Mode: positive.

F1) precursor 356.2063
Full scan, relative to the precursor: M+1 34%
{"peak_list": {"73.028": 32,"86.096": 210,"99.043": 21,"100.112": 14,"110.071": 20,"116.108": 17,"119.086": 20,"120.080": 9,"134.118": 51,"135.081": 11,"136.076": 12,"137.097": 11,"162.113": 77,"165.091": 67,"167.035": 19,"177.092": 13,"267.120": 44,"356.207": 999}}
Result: Ranked ion formulas (unconfirmed): C18H30NO6+ 0.57. Under C18H30NO6+: peaks explained: 177.092 C11H13O2+, 167.035 C8H7O4+, 165.091 C10H13O2+, 162.113 C7H16NO3+, 135.081 C9H11O+, 119.086 C9H11+, 99.043 C5H7O2+, 73.028 C3H5O2+. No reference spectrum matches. RT = 7.8 min Collision energy 32.

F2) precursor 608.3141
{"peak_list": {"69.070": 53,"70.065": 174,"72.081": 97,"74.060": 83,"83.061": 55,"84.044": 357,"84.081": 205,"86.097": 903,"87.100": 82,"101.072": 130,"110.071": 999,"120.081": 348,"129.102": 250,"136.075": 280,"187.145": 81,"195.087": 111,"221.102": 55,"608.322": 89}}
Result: Small ions: 129.102 C6H13N2O+, 120.081 C8H10N+, 110.071 C5H8N3+, 86.097 C5H12N+, 84.081 C5H10N+, 84.044 C4H6NO+, 83.061 C4H7N2+, 74.060 C3H8NO+, 72.081 C4H10N+, 70.065 C4H8N+, 69.070 C5H9+. Often a marker: 120.081 (phenylalanine immonium), 110.071 (histidine immonium), 86.097 (leucine or isoleucine immonium); isomers are possible. Ranked ion formulas (unconfirmed): C25H46N5O12+ 0.11. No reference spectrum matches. The spectrum may be mixed. RT = 7.8 min Collision energy 32.

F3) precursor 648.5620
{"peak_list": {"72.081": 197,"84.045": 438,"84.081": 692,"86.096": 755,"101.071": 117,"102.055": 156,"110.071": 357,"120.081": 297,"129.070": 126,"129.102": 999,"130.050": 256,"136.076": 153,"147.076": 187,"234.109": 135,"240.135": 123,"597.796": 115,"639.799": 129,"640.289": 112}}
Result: Small ions: 147.076 C5H11N2O3+, 136.076 C8H10NO+, 130.050 C5H8NO3+, 129.102 C6H13N2O+, 129.070 C10H9+, 120.081 C8H10N+, 110.071 C5H8N3+, 102.055 C4H8NO2+, 101.071 C4H9N2O+, 86.096 C5H12N+, 84.081 C5H10N+, 84.045 C4H6NO+, 72.081 C4H10N+. Often a marker: 136.076 (tyrosine immonium), 120.081 (phenylalanine immonium), 110.071 (histidine immonium); isomers are possible. No formula scored well. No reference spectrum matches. The spectrum may be mixed. RT = 7.8 min Collision energy 32.

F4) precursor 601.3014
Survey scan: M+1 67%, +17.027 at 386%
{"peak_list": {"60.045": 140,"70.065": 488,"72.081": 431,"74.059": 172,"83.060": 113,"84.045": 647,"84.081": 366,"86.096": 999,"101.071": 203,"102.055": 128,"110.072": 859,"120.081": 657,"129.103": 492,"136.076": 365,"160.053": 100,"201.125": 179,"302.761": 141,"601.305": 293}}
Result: Small ions: 136.076 C8H10NO+, 129.103 C6H13N2O+, 120.081 C8H10N+, 110.072 C5H8N3+, 102.055 C4H8NO2+, 101.071 C4H9N2O+, 86.096 C5H12N+, 84.081 C5H10N+, 84.045 C4H6NO+, 72.081 C4H10N+, 70.065 C4H8N+, 60.045 C2H6NO+. Often a marker: 136.076 (tyrosine immonium), 120.081 (phenylalanine immonium), 110.072 (histidine immonium); isomers are possible. No formula scored well. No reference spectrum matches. RT = 7.8 min Collision energy 32.

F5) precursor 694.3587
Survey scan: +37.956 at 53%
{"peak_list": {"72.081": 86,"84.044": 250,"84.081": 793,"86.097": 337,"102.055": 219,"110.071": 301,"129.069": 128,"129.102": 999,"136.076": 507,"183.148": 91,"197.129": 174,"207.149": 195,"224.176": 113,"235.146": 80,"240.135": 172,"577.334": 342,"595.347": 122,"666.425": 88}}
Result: Small ions: 136.076 C8H10NO+, 129.102 C6H13N2O+, 129.069 C10H9+, 110.071 C5H8N3+, 102.055 C4H8NO2+, 86.097 C5H12N+, 84.081 C5H10N+, 84.044 C4H6NO+, 72.081 C4H10N+. Often a marker: 136.076 (tyrosine immonium), 110.071 (histidine immonium), 86.097 (leucine or isoleucine immonium); isomers are possible. No formula scored well. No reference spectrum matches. RT = 7.8 min Collision energy 32.

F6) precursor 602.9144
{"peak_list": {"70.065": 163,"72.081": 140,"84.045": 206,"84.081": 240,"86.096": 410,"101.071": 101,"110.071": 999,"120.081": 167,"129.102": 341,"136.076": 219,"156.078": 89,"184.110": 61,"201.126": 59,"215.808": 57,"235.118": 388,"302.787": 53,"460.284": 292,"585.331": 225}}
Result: Small ions: 136.076 C8H10NO+, 120.081 C8H10N+, 110.071 C5H8N3+, 101.071 C4H9N2O+, 86.096 C5H12N+, 84.081 C5H10N+, 84.045 C4H6NO+, 72.081 C4H10N+, 70.065 C4H8N+. Often a marker: 136.076 (tyrosine immonium), 120.081 (phenylalanine immonium), 110.071 (histidine immonium); isomers are possible. No formula scored well. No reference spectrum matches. The spectrum may be mixed. RT = 7.8 min Collision energy 32.

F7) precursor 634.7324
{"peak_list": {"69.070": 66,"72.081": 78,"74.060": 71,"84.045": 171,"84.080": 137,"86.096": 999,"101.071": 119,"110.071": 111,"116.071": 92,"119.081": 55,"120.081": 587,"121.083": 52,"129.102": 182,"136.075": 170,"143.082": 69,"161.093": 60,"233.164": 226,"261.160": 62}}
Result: Small ions: 143.082 C6H11N2O2+, 120.081 C8H10N+, 119.081 C4H11N2O2+, 116.071 C5H10NO2+, 110.071 C5H8N3+, 101.071 C4H9N2O+, 86.096 C5H12N+, 84.080 C5H10N+, 84.045 C4H6NO+, 74.060 C3H8NO+, 72.081 C4H10N+, 69.070 C5H9+. Often a marker: 120.081 (phenylalanine immonium), 86.096 (leucine or isoleucine immonium), 84.045 (glutamate or glutamine fragment); isomers are possible. No formula scored well. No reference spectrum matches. The spectrum may be mixed. RT = 7.8 min Collision energy 32.

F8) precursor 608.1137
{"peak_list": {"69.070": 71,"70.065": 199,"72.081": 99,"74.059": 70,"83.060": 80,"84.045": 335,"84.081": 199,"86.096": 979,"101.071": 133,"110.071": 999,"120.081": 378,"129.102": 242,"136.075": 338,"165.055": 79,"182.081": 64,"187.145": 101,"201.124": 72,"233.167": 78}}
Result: Small ions: 129.102 C6H13N2O+, 120.081 C8H10N+, 110.071 C5H8N3+, 101.071 C4H9N2O+, 86.096 C5H12N+, 84.081 C5H10N+, 84.045 C4H6NO+, 83.060 C4H7N2+, 74.059 C3H8NO+, 72.081 C4H10N+, 70.065 C4H8N+, 69.070 C5H9+. Often a marker: 120.081 (phenylalanine immonium), 110.071 (histidine immonium), 86.096 (leucine or isoleucine immonium); isomers are possible. No formula scored well. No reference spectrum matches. The spectrum may be mixed. RT = 7.8 min Collision energy 32.

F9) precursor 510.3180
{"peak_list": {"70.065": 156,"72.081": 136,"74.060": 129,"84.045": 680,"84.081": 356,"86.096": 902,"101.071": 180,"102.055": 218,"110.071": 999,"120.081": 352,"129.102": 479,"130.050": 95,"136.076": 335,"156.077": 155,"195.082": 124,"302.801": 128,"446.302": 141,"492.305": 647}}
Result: Ranked ion formulas (unconfirmed): C26H44N3O7+ 0.65. If right, neutral C26H43N3O7, [M+H]+. Under C26H44N3O7+: fragments: 446.302 C25H40N3O4+, 156.077 C6H10N3O2+, 136.076 C8H10NO+, 130.050 C5H8NO3+, 129.102 C6H13N2O+, 120.081 C8H10N+, 110.071 C5H8N3+, 102.055 C4H8NO2+, 101.071 C4H9N2O+, 86.096 C5H12N+, 84.081 C5H10N+, 84.045 C4H6NO+, 74.060 C3H8NO+, 72.081 C4H10N+, 70.065 C4H8N+. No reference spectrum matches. The spectrum may be mixed. RT = 7.8 min Collision energy 32.

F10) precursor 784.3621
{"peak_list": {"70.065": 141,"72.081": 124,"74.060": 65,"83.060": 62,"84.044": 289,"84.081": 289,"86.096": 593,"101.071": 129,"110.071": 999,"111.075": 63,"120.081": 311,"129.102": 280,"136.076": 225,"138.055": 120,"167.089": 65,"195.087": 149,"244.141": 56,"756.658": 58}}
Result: Small ions: 138.055 C7H8NO2+, 136.076 C8H10NO+, 129.102 C6H13N2O+, 120.081 C8H10N+, 110.071 C5H8N3+, 101.071 C4H9N2O+, 86.096 C5H12N+, 84.081 C5H10N+, 84.044 C4H6NO+, 83.060 C4H7N2+, 74.060 C3H8NO+, 72.081 C4H10N+, 70.065 C4H8N+. Often a marker: 136.076 (tyrosine immonium), 120.081 (phenylalanine immonium), 110.071 (histidine immonium); isomers are possible. No formula scored well. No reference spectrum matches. The spectrum may be mixed. RT = 7.8 min Collision energy 32.

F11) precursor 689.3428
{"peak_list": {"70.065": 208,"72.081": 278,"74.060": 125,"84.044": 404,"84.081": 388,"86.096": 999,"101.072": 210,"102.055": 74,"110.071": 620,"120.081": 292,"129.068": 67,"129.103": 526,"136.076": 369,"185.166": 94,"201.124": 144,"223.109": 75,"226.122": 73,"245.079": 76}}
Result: Small ions: 136.076 C8H10NO+, 129.103 C6H13N2O+, 120.081 C8H10N+, 110.071 C5H8N3+, 102.055 C4H8NO2+, 101.072 C4H9N2O+, 86.096 C5H12N+, 84.081 C5H10N+, 84.044 C4H6NO+, 74.060 C3H8NO+, 72.081 C4H10N+, 70.065 C4H8N+. Often a marker: 136.076 (tyrosine immonium), 120.081 (phenylalanine immonium), 110.071 (histidine immonium); isomers are possible. No formula scored well. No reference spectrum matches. The spectrum may be mixed. RT = 7.9 min Collision energy 32.

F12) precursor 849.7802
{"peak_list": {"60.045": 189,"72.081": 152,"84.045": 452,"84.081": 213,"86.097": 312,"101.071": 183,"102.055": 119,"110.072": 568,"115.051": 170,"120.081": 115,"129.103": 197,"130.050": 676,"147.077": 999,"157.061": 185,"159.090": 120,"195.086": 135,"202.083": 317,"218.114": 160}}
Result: Small ions: 157.061 C6H9N2O3+, 147.077 C5H11N2O3+, 130.050 C5H8NO3+, 129.103 C6H13N2O+, 120.081 C8H10N+, 115.051 C4H7N2O2+, 110.072 C5H8N3+, 102.055 C4H8NO2+, 101.071 C4H9N2O+, 86.097 C5H12N+, 84.081 C5H10N+, 84.045 C4H6NO+, 72.081 C4H10N+, 60.045 C2H6NO+. Often a marker: 110.072 (histidine immonium), 86.097 (leucine or isoleucine immonium), 84.081 (lysine or pipecolate immonium); isomers are possible. No formula scored well. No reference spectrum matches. The spectrum may be mixed. RT = 7.9 min Collision energy 32.

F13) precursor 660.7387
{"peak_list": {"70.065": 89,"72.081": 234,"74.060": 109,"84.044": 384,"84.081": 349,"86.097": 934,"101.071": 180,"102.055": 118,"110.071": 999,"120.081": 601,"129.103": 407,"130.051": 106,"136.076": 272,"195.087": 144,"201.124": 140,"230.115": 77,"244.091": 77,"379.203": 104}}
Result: Small ions: 136.076 C8H10NO+, 129.103 C6H13N2O+, 120.081 C8H10N+, 110.071 C5H8N3+, 102.055 C4H8NO2+, 101.071 C4H9N2O+, 86.097 C5H12N+, 84.081 C5H10N+, 84.044 C4H6NO+, 74.060 C3H8NO+, 72.081 C4H10N+, 70.065 C4H8N+. Often a marker: 136.076 (tyrosine immonium), 120.081 (phenylalanine immonium), 110.071 (histidine immonium); isomers are possible. No formula scored well. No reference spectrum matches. The spectrum may be mixed. RT = 7.9 min Collision energy 32.

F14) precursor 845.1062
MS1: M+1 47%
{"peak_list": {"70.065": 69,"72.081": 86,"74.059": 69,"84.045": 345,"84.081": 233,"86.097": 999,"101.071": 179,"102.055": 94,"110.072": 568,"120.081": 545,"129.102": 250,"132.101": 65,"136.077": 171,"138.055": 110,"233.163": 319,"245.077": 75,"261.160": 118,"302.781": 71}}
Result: Small ions: 138.055 C7H8NO2+, 120.081 C8H10N+, 102.055 C4H8NO2+, 101.071 C4H9N2O+, 86.097 C5H12N+, 84.081 C5H10N+, 84.045 C4H6NO+, 72.081 C4H10N+, 70.065 C4H8N+. Often a marker: 120.081 (phenylalanine immonium), 86.097 (leucine or isoleucine immonium), 84.081 (lysine or pipecolate immonium); isomers are possible. No formula scored well. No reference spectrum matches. RT = 7.9 min Collision energy 32.

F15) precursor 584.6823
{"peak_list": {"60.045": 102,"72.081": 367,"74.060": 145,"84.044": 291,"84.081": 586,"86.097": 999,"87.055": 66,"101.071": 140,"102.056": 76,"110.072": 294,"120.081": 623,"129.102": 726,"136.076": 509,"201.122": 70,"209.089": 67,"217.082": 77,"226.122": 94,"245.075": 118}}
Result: Small ions: 136.076 C8H10NO+, 129.102 C6H13N2O+, 120.081 C8H10N+, 110.072 C5H8N3+, 102.056 C4H8NO2+, 101.071 C4H9N2O+, 87.055 C3H7N2O+, 86.097 C5H12N+, 84.081 C5H10N+, 84.044 C4H6NO+, 74.060 C3H8NO+, 72.081 C4H10N+, 60.045 C2H6NO+. Often a marker: 136.076 (tyrosine immonium), 120.081 (phenylalanine immonium), 110.072 (histidine immonium); isomers are possible. No formula scored well. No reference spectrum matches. The spectrum may be mixed. RT = 7.9 min Collision energy 32.

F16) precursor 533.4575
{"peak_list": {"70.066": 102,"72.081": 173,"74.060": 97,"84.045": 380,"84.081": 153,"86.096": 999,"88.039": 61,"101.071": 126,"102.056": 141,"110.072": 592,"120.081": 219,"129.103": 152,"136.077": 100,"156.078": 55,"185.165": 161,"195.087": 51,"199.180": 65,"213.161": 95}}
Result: Small ions: 120.081 C8H10N+, 110.072 C5H8N3+, 102.056 C4H8NO2+, 101.071 C4H9N2O+, 88.039 C3H6NO2+, 86.096 C5H12N+, 84.081 C5H10N+, 84.045 C4H6NO+, 74.060 C3H8NO+, 72.081 C4H10N+, 70.066 C4H8N+. Often a marker: 120.081 (phenylalanine immonium), 110.072 (histidine immonium), 86.096 (leucine or isoleucine immonium); isomers are possible. No formula scored well. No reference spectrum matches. The spectrum may be mixed. RT = 7.9 min Collision energy 32.

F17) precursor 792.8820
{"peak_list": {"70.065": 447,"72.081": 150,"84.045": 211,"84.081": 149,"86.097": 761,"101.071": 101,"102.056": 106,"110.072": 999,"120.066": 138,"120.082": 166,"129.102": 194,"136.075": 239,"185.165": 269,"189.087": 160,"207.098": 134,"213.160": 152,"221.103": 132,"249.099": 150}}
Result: Small ions: 129.102 C6H13N2O+, 120.066 C4H10NO3+, 110.072 C5H8N3+, 102.056 C4H8NO2+, 101.071 C4H9N2O+, 86.097 C5H12N+, 84.081 C5H10N+, 84.045 C4H6NO+, 72.081 C4H10N+, 70.065 C4H8N+. Often a marker: 110.072 (histidine immonium), 86.097 (leucine or isoleucine immonium), 84.045 (glutamate or glutamine fragment); isomers are possible. No formula scored well. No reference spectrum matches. The spectrum may be mixed. RT = 7.9 min Collision energy 32.

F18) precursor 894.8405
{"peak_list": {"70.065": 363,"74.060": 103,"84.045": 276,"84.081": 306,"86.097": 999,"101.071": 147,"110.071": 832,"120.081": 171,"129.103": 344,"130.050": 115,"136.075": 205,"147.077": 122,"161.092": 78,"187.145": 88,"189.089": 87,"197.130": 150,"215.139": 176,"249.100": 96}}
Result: Small ions: 161.092 C6H13N2O3+, 147.077 C5H11N2O3+, 130.050 C5H8NO3+, 129.103 C6H13N2O+, 120.081 C8H10N+, 110.071 C5H8N3+, 101.071 C4H9N2O+, 86.097 C5H12N+, 84.081 C5H10N+, 84.045 C4H6NO+, 74.060 C3H8NO+, 70.065 C4H8N+. Often a marker: 120.081 (phenylalanine immonium), 110.071 (histidine immonium), 86.097 (leucine or isoleucine immonium); isomers are possible. No formula scored well. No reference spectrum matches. The spectrum may be mixed. RT = 7.9 min Collision energy 32.

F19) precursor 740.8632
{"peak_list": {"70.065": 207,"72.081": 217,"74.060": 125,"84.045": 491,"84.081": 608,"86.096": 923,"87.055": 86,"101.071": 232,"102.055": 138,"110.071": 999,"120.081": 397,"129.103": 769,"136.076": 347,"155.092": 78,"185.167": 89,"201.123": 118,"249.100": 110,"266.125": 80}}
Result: Small ions: 155.092 C6H11N4O+, 136.076 C8H10NO+, 129.103 C6H13N2O+, 120.081 C8H10N+, 110.071 C5H8N3+, 102.055 C4H8NO2+, 101.071 C4H9N2O+, 87.055 C3H7N2O+, 86.096 C5H12N+, 84.081 C5H10N+, 84.045 C4H6NO+, 74.060 C3H8NO+, 72.081 C4H10N+, 70.065 C4H8N+. Often a marker: 136.076 (tyrosine immonium), 120.081 (phenylalanine immonium), 110.071 (histidine immonium); isomers are possible. No formula scored well. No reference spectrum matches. The spectrum may be mixed. RT = 7.9 min Collision energy 32.

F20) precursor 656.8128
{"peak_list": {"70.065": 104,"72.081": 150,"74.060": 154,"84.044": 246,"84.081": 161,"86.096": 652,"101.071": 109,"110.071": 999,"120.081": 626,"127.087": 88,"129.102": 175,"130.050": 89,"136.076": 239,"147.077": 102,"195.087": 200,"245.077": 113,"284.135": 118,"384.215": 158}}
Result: Small ions: 147.077 C5H11N2O3+, 136.076 C8H10NO+, 130.050 C5H8NO3+, 129.102 C6H13N2O+, 127.087 C6H11N2O+, 120.081 C8H10N+, 110.071 C5H8N3+, 101.071 C4H9N2O+, 86.096 C5H12N+, 84.081 C5H10N+, 84.044 C4H6NO+, 74.060 C3H8NO+, 72.081 C4H10N+, 70.065 C4H8N+. Often a marker: 136.076 (tyrosine immonium), 120.081 (phenylalanine immonium), 110.071 (histidine immonium); isomers are possible. No formula scored well. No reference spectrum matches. The spectrum may be mixed. RT = 7.9 min Collision energy 32.

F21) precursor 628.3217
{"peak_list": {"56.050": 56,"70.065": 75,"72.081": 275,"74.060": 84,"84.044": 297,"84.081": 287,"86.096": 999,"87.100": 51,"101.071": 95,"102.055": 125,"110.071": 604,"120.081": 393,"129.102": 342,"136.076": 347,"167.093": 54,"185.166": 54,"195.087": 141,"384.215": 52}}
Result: Small ions: 167.093 C7H11N4O+, 136.076 C8H10NO+, 129.102 C6H13N2O+, 120.081 C8H10N+, 110.071 C5H8N3+, 102.055 C4H8NO2+, 101.071 C4H9N2O+, 86.096 C5H12N+, 84.081 C5H10N+, 84.044 C4H6NO+, 74.060 C3H8NO+, 72.081 C4H10N+, 70.065 C4H8N+, 56.050 C3H6N+. Often a marker: 136.076 (tyrosine immonium), 120.081 (phenylalanine immonium), 110.071 (histidine immonium); isomers are possible. No formula scored well. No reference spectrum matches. The spectrum may be mixed. RT = 7.9 min Collision energy 32.

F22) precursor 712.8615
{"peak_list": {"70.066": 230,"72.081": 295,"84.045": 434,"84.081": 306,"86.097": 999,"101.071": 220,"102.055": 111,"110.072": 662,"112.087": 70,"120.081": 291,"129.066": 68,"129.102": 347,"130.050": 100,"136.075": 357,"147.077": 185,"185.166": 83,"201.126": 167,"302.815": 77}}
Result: Small ions: 147.077 C5H11N2O3+, 130.050 C5H8NO3+, 129.102 C6H13N2O+, 129.066 C5H9N2O2+, 120.081 C8H10N+, 112.087 C5H10N3+, 110.072 C5H8N3+, 102.055 C4H8NO2+, 101.071 C4H9N2O+, 86.097 C5H12N+, 84.081 C5H10N+, 84.045 C4H6NO+, 72.081 C4H10N+, 70.066 C4H8N+. Often a marker: 120.081 (phenylalanine immonium), 110.072 (histidine immonium), 86.097 (leucine or isoleucine immonium); isomers are possible. No formula scored well. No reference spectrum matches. The spectrum may be mixed. RT = 7.9 min Collision energy 32.

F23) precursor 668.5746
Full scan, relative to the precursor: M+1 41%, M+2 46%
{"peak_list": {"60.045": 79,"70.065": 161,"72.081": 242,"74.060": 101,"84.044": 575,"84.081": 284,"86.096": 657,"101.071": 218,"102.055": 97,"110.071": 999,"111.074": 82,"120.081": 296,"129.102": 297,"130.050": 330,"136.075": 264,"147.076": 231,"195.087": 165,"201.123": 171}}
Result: Small ions: 147.076 C5H11N2O3+, 130.050 C5H8NO3+, 129.102 C6H13N2O+, 120.081 C8H10N+, 110.071 C5H8N3+, 102.055 C4H8NO2+, 101.071 C4H9N2O+, 86.096 C5H12N+, 84.081 C5H10N+, 84.044 C4H6NO+, 74.060 C3H8NO+, 72.081 C4H10N+, 70.065 C4H8N+, 60.045 C2H6NO+. Often a marker: 120.081 (phenylalanine immonium), 110.071 (histidine immonium), 86.096 (leucine or isoleucine immonium); isomers are possible. No formula scored well. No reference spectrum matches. RT = 7.9 min Collision energy 32.

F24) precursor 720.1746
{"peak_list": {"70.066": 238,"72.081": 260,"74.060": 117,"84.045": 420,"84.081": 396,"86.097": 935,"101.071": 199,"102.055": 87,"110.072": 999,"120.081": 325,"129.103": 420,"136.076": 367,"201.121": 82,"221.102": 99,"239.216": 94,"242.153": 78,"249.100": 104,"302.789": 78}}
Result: Small ions: 136.076 C8H10NO+, 129.103 C6H13N2O+, 120.081 C8H10N+, 110.072 C5H8N3+, 102.055 C4H8NO2+, 101.071 C4H9N2O+, 86.097 C5H12N+, 84.081 C5H10N+, 84.045 C4H6NO+, 74.060 C3H8NO+, 72.081 C4H10N+, 70.066 C4H8N+. Often a marker: 136.076 (tyrosine immonium), 120.081 (phenylalanine immonium), 110.072 (histidine immonium); isomers are possible. No formula scored well. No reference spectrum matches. RT = 7.9 min Collision energy 32.

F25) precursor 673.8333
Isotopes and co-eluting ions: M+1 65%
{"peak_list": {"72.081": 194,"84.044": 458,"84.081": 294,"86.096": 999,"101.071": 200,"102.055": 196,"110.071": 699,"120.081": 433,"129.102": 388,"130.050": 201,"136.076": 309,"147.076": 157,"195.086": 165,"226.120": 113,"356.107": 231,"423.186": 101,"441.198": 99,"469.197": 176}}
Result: Small ions: 147.076 C5H11N2O3+, 136.076 C8H10NO+, 130.050 C5H8NO3+, 129.102 C6H13N2O+, 120.081 C8H10N+, 110.071 C5H8N3+, 102.055 C4H8NO2+, 101.071 C4H9N2O+, 86.096 C5H12N+, 84.081 C5H10N+, 84.044 C4H6NO+, 72.081 C4H10N+. Often a marker: 136.076 (tyrosine immonium), 120.081 (phenylalanine immonium), 110.071 (histidine immonium); isomers are possible. No formula scored well. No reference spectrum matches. RT = 7.9 min Collision energy 32.

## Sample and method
Organism: Homo sapiens
MS platform: Thermo Q Exactive HF-X Orbitrap
Study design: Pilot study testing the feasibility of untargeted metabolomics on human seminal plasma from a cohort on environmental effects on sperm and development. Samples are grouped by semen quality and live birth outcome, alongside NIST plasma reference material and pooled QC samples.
Material: seminal plasma
Birth outcome: Live birth
Clinical group: low semen quality
Run details: seminal quality: LSQ; chromatography: Reversed phase; Acquity UPLC HSS T3 C18 (100 x 2.1mm, 1.8um)
Data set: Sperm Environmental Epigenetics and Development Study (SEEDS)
